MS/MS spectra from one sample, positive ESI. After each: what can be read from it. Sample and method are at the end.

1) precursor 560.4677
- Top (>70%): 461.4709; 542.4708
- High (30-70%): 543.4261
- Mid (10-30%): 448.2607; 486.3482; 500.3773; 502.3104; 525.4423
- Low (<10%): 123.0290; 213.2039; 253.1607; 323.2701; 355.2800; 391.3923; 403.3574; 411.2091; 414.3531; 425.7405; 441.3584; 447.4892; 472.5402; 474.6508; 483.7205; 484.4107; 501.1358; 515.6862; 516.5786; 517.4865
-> Best ion formula, uncertain: C35H62NO4+. A better scan would help confirm this. Retention time: 81.4 min.

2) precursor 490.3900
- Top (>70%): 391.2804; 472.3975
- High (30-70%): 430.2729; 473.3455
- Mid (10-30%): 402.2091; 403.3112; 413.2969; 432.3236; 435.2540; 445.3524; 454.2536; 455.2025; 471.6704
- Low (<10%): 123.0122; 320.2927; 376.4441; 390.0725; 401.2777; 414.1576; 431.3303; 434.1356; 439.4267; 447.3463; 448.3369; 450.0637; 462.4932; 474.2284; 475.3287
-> Best ion formula, uncertain: C30H52NO4+. A better scan would help confirm this. Some main peaks are unassigned, so the spectrum may be mixed. Retention time: 81.7 min.

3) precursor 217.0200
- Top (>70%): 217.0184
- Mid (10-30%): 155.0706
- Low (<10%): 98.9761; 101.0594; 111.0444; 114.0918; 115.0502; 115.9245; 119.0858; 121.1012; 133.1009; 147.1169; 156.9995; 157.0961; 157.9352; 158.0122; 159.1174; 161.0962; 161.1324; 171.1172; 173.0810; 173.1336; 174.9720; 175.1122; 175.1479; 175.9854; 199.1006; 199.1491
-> No annotation. Retention time: 81.7 min.

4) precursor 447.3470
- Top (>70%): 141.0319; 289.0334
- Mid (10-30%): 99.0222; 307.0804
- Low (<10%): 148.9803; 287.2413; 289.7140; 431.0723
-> Best ion formula, uncertain: C28H47O4+. A better scan would help confirm this. Some main peaks are unassigned, so the spectrum may be mixed. Retention time: 81.8 min.

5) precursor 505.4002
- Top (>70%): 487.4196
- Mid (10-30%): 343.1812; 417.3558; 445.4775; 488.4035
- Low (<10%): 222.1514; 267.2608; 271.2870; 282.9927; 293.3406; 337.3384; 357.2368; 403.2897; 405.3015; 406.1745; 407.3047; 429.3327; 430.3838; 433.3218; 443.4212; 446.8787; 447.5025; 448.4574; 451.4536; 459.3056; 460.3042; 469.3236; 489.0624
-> Best ion formula, uncertain: C30H53N2O4+. A better scan would help confirm this. Some main peaks are unassigned, so the spectrum may be mixed. Retention time: 81.8 min.

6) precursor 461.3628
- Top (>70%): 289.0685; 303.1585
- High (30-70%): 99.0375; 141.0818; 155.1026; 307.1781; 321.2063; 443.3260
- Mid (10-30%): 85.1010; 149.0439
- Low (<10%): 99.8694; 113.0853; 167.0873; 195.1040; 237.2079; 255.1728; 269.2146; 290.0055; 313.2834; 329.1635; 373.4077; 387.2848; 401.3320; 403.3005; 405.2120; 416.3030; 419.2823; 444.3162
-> Composition C29H49O4+; not identified further. A better scan would help confirm this. Some main peaks are unassigned, so the spectrum may be mixed. Retention time: 81.8 min.

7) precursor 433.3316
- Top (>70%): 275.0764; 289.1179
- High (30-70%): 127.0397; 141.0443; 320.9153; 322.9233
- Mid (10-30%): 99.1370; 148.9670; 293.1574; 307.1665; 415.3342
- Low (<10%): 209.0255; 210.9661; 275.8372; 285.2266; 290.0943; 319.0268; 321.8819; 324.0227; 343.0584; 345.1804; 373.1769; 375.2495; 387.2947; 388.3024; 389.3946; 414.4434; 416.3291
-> Low-mass fragments fit 141.0443 C9H5N2+, 127.0397 C6H7O3+. Retention time: 81.8 min.

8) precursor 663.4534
- Top (>70%): 495.2664 [C30H40O4P+]
- High (30-70%): 551.3288 [C34H48O4P+]
- Mid (10-30%): 439.2036 [C26H32O4P+]; 607.3918 [C38H56O4P+ (loss of C4H8)]
- Low (<10%): 217.0181; 312.9234; 427.0638; 663.4590 [precursor]
-> [M+H]+ of C42H63O4P, probably Tris(2,4-di-tert-butylphenyl)phosphate, CC(C)(C)c1ccc(OP(=O)(Oc2ccc(C(C)(C)C)cc2C(C)(C)C)Oc2ccc(C(C)(C)C)cc2C(C)(C)C)c(C(C)(C)C)c1. Likely class: Organic phosphoric acids and derivatives. (p = 0.80). Retention time: 81.9 min.
Ranked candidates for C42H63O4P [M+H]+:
  Tris(2,4-di-tert-butylphenyl)phosphate, CC(C)(C)c1ccc(OP(=O)(Oc2ccc(C(C)(C)C)cc2C(C)(C)C)Oc2ccc(C(C)(C)C)cc2C(C)(C)C)c(C(C)(C)C)c1, p=0.80
  tris(3,5-ditert-butylphenyl) phosphate, CC(C)(C)c1cc(OP(=O)(Oc2cc(C(C)(C)C)cc(C(C)(C)C)c2)Oc2cc(C(C)(C)C)cc(C(C)(C)C)c2)cc(C(C)(C)C)c1, p=0.04
  none of these, p=0.16

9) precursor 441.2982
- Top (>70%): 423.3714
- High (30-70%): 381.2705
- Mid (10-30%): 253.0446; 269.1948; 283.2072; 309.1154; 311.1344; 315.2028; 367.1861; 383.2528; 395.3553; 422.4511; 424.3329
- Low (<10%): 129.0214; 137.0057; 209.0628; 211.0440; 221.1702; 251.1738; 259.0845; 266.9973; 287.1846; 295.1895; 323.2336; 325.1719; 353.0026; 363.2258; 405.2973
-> Best ion formula, uncertain: C26H42NaO4+. Another ion of the same compound would help confirm this. Retention time: 82.0 min.

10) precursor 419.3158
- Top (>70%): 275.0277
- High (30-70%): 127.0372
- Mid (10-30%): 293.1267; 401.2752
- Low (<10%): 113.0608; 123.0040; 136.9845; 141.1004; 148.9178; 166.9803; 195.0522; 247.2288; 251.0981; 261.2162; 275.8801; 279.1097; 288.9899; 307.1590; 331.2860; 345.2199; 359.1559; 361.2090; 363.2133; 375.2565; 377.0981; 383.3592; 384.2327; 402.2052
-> Composition C26H43O4+; not identified further. A better scan would help confirm this. Some main peaks are unassigned, so the spectrum may be mixed. Retention time: 82.0 min.

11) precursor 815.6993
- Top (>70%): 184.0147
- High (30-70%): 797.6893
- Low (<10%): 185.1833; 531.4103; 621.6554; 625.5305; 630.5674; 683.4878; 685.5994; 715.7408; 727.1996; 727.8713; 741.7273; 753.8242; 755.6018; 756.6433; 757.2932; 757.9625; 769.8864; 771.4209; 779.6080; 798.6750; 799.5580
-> Best ion formula, uncertain: C47H96N2O6P+. A better scan would help confirm this. Retention time: 82.1 min.

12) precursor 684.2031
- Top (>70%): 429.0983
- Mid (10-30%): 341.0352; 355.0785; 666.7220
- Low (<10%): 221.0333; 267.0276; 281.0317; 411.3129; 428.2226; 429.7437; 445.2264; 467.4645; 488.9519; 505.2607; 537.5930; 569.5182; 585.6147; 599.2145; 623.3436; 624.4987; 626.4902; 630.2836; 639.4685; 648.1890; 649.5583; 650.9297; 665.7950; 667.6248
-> Reads as siloxane background ion. A better scan would help confirm this. (p = 0.93). Retention time: 82.1 min.

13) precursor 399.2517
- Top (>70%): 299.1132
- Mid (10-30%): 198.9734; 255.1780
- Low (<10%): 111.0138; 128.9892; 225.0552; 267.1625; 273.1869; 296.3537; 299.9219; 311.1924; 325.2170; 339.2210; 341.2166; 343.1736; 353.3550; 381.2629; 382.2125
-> Composition C18H40O7P+; not identified further. A better scan would help confirm this. Some main peaks are unassigned, so the spectrum may be mixed. Retention time: 82.1 min.

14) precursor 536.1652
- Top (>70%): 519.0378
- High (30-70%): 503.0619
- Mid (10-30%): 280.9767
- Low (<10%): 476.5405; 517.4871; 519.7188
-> Reads as siloxane background ion. A better scan would help confirm this. (p = 0.93). Retention time: 82.3 min.

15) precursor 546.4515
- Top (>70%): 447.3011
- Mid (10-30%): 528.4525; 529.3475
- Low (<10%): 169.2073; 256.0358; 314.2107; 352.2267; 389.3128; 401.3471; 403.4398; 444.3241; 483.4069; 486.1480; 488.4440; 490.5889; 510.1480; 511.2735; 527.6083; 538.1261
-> Best ion formula, uncertain: C34H60NO4+. A better scan would help confirm this. Some main peaks are unassigned, so the spectrum may be mixed. Retention time: 82.4 min.

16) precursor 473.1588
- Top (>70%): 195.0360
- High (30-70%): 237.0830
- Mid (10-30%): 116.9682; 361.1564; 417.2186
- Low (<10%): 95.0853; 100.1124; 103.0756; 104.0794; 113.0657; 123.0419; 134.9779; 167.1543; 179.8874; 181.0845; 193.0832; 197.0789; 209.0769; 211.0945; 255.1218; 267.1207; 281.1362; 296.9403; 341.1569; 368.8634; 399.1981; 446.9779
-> Low-mass fragments fit 103.0756 C5H11O2+. Retention time: 82.4 min.

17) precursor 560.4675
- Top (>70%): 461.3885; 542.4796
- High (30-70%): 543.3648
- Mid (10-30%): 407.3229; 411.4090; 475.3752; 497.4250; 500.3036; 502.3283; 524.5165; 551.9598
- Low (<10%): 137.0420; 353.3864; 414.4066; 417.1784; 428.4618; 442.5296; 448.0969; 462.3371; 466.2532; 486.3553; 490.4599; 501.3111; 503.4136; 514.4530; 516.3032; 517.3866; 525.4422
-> Best ion formula, uncertain: C35H62NO4+. A better scan would help confirm this. Retention time: 82.5 min.

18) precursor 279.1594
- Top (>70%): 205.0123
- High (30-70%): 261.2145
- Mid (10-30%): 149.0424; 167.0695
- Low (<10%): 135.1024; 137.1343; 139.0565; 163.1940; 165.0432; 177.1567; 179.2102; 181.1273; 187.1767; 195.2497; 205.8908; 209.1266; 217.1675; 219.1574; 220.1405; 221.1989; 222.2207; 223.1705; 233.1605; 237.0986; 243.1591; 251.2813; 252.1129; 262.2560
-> Composition C16H23O4+; not identified further. A better scan would help confirm this. Some main peaks are unassigned, so the spectrum may be mixed. Retention time: 82.6 min.

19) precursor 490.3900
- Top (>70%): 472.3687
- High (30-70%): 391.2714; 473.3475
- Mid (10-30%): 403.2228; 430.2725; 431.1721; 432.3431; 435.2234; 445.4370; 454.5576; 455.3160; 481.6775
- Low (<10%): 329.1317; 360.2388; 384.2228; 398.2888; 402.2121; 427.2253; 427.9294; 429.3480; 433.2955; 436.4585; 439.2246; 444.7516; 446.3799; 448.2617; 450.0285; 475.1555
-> Best ion formula, uncertain: C30H52NO4+. Retention time: 82.7 min.

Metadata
Species: Mus musculus
Acquired on: LTQ Orbitrap Velos
Study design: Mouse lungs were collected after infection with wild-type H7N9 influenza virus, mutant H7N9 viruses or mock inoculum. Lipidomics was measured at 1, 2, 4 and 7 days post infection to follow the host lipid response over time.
Material: lung
Method: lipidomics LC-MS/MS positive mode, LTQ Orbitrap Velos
Treatment: mock infection (PBS)
Time: 2 days
Dataset: Mouse lung lipidome response to a wild type infectious clone of H7N9 Influenza virus and mutants
